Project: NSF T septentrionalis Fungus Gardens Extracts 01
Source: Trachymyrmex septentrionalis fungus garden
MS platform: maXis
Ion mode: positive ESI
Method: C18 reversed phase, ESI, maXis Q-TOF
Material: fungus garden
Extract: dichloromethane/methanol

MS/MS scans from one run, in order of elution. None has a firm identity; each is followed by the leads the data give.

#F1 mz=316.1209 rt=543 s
LARGE (>33%): 260.057 [C13H11ClN3O+ (*c1cc(C)cc(-n2nc3ccc(Cl)cc3n2)c1O)]	316.120 [C17H19ClN3O+ precursor] | MEDIUM (8-33%): 197.084 [C10H14ClN2+]	232.034	262.059	300.090 [C16H15ClN3O+ (loss of CH4)] | SMALL (<8%): 196.073	206.164	227.181	238.122 [C16H16NO+ (loss of CH3ClN2)]	251.178	261.064	274.074 [C14H13ClN3O+ (loss of C3H6)]	286.079	301.180
Annotation?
Likely Bumetrizole, Cc1cc(-n2nc3ccc(Cl)cc3n2)c(O)c(C(C)(C)C)c1 (C17H18ClN3O, [M+H]+). Likely class: Azoles.
Structure candidates for C17H18ClN3O [M+H]+, most likely first: Bumetrizole, Cc1cc(-n2nc3ccc(Cl)cc3n2)c(O)c(C(C)(C)C)c1, p=0.82; other, p=0.18

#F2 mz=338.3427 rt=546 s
LARGE (>33%): 256.263 [C16H34NO+ (loss of C6H10)] | MEDIUM (8-33%): 257.266	338.342 [C22H44NO+ precursor]
Annotation?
Likely N-cyclohexylhexadecanamide, CCCCCCCCCCCCCCCC(=O)NC1CCCCC1 or a close isomer (C22H43NO, [M+H]+). Likely class: Fatty Acyls.
Structure candidates for C22H43NO [M+H]+, most likely first: N-cyclohexylhexadecanamide, CCCCCCCCCCCCCCCC(=O)NC1CCCCC1, p=0.75; other, p=0.25

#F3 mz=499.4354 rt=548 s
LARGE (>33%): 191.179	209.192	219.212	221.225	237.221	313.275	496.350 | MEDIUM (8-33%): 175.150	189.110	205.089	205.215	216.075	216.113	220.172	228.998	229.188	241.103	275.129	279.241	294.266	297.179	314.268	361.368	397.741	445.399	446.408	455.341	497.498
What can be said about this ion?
Best ion formula, uncertain: C30H59O5+.

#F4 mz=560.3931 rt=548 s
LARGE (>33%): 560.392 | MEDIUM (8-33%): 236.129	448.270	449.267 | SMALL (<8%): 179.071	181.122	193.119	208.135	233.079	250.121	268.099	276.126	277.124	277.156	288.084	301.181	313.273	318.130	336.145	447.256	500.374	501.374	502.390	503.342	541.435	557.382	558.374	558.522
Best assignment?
Best ion formula, uncertain: C31H55NNaO6+. A better scan would help confirm this.

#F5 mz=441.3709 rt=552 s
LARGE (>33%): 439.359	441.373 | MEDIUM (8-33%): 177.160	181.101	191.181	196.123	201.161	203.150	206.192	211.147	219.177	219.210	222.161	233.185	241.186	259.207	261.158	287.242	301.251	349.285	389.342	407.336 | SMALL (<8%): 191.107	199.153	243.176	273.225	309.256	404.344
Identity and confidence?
Best ion formula, uncertain: C30H49O2+.

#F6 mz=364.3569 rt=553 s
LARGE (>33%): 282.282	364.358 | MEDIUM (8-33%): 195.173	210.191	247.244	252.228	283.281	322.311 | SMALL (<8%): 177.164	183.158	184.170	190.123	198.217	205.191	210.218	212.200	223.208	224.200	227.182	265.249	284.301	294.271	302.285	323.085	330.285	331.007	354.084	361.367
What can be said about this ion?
Best ion formula, uncertain: C24H46NO+. A better scan would help confirm this.

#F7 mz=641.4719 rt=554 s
LARGE (>33%): 234.148 [C14H20NO2+]	262.146 [C18H18N2+•]	280.154 [C15H22NO4+]	298.164 [C15H24NO5+]	477.317 [C23H45N2O8+] | MEDIUM (8-33%): 190.157	207.136	216.137 [C14H18NO+]	218.156	235.134	244.128	253.141	263.155 [C18H19N2+]	278.137	281.155	282.144	296.151 [C18H20N2O2+•]	299.168	410.288	478.319	535.267	584.387	586.408	639.446 | SMALL (<8%): 188.097	232.137	417.101	445.151
Identity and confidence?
Best ion formula, uncertain: C35H65N2O8+. This ion alone may not settle the call.

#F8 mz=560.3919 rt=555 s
LARGE (>33%): 500.372 [C29H51NNaO4+ (loss of C2H4O2)]	560.392 [C31H55NNaO6+ precursor] | MEDIUM (8-33%): 236.128 [C13H18NO3+]	254.139 [C13H20NO4+]	388.247 [C21H35NNaO4+]	448.267 [C23H39NNaO6+]	449.269	501.376 | SMALL (<8%): 190.124	208.132 [C12H18NO2+]	216.105	218.115 [C11H17NNaO2+]	237.131	252.122	255.143	276.122 [C15H18NO4+]	305.175 [C18H25O4+]	336.140 [C15H23NNaO6+]	386.229 [C21H33NNaO4+]	389.247	450.272	498.355	502.379	558.378
Identity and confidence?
C31H55NNaO6+; most likely C31H55NO6 as [M+Na]+. No structure assigned.

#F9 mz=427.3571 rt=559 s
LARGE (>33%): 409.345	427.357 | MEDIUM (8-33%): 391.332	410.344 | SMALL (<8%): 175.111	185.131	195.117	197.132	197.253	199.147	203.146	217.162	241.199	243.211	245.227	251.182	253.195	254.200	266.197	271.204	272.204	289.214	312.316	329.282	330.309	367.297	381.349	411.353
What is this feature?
Best ion formula, uncertain: C29H47O2+.

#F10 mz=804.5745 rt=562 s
LARGE (>33%): 184.074 [C5H15NO4P+] | MEDIUM (8-33%): 185.077	413.269 [C26H37O4+]	804.577 | SMALL (<8%): 300.293	408.283	574.521 [C37H68NO3+]	801.532	802.501
Best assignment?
Probably PS 37:1, C43H82NO10P, as [M+H]+.

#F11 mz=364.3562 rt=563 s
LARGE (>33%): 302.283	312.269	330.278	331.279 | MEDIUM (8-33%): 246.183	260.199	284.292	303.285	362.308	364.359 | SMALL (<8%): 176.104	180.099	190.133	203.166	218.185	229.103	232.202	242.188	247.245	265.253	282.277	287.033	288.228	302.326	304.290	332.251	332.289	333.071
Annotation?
Best ion formula, uncertain: C24H46NO+. A better scan would help confirm this. Some main peaks are unassigned, so the spectrum may be mixed.

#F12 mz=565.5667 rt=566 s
LARGE (>33%): 282.280 [C18H36NO+]	310.312 [C20H40NO+] | MEDIUM (8-33%): 283.284	299.304	309.326 [C20H41N2+]	311.314	312.319 | SMALL (<8%): 281.295 [C18H37N2+]	300.312	327.337 [C20H43N2O+]	563.417
Which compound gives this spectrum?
Likely N-[2-(hexadecanoylamino)ethyl]octadecanamide, CCCCCCCCCCCCCCCCCC(=O)NCCNC(=O)CCCCCCCCCCCCCCC or a close isomer (C36H72N2O2, [M+H]+).
Structure candidates for C36H72N2O2 [M+H]+, most likely first: N-[2-(hexadecanoylamino)ethyl]octadecanamide, CCCCCCCCCCCCCCCCCC(=O)NCCNC(=O)CCCCCCCCCCCCCCC, p=0.72; other, p=0.28

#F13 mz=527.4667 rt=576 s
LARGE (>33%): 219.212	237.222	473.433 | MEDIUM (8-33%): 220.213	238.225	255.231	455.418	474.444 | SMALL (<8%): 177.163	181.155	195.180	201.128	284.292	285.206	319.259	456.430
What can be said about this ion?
Best ion formula, uncertain: C32H63O5+. A better scan would help confirm this.

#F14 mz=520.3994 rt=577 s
LARGE (>33%): 250.144 [C14H20NO3+]	520.400 [C31H54NO5+ precursor] | MEDIUM (8-33%): 191.109	208.132 [C12H18NO2+]	232.133 [C14H18NO2+]	251.149	278.139 [C15H20NO4+]	296.149 [C15H22NO5+]	408.275 [C23H38NO5+] | SMALL (<8%): 190.128	208.059	209.116 [C12H17O3+]	279.143	297.158	409.275
What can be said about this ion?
Best ion formula, uncertain: C31H54NO5+. A better scan would help confirm this.

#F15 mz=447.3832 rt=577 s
LARGE (>33%): 393.351 [C29H45+ (loss of 3 H2O)]	394.355	411.363 [C29H47O+ (loss of 2 H2O)] | MEDIUM (8-33%): 187.148 [C14H19+]	197.131	199.148 [C15H19+]	211.151	213.163 [C16H21+]	225.164 [C17H21+]	239.179 [C18H23+]	253.194	295.245	337.288	383.366 [C28H47+ (loss of CH2O2 + H2O)]	384.365	412.376 | SMALL (<8%): 173.130	183.117 [C14H15+]	189.128 [C13H17O+]	201.163 [C15H21+]	203.178 [C15H23+]	243.171	247.241 [C18H31+]	273.258 [C20H33+]	281.224	299.273 [C22H35+]	301.289 [C22H37+]	353.320 [C26H41+ (loss of C3H10O3)]
Identity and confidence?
C29H51O3+; most likely C29H50O3 as [M+H]+. No structure assigned. Likely class: Steroids and steroid derivatives.

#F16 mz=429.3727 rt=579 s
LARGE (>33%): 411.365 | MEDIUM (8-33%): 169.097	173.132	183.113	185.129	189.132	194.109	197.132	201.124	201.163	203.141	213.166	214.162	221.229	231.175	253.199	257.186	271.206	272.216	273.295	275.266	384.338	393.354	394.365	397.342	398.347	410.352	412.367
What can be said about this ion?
Best ion formula, uncertain: C29H49O2+.

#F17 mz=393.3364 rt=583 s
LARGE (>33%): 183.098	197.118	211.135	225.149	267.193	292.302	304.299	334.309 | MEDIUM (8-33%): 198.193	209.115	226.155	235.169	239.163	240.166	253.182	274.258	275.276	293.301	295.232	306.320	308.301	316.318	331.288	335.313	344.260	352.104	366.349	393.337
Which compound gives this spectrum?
Best ion formula, uncertain: C25H45O3+. A better scan would help confirm this. Some main peaks are unassigned, so the spectrum may be mixed.

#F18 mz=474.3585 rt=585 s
LARGE (>33%): 208.062	250.108 [C13H16NO4+]	288.232 [C19H30NO+]	316.228 [C20H30NO2+]	362.233 [C21H32NO4+] | MEDIUM (8-33%): 206.121	222.115	251.109	363.237	414.340	424.320 [C28H42NO2+ (loss of CH6O2)]	442.330 [C28H44NO3+ (loss of CH4O)]	443.333 | SMALL (<8%): 188.110	199.154	209.064	223.108	226.075	233.104	236.163 [C14H22NO2+]	244.167	268.085	289.237	290.240	344.223 [C21H30NO3+]	396.326 [C27H42NO+ (loss of C2H6O3)]	444.349 [C28H46NO3+ (loss of CH2O)]	471.348
What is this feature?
Best ion formula, uncertain: C29H48NO4+.

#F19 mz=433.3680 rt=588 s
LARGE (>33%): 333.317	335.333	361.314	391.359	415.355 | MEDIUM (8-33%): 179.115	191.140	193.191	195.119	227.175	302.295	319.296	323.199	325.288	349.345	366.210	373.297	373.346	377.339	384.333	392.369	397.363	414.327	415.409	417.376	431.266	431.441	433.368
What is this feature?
Best ion formula, uncertain: C28H49O3+.
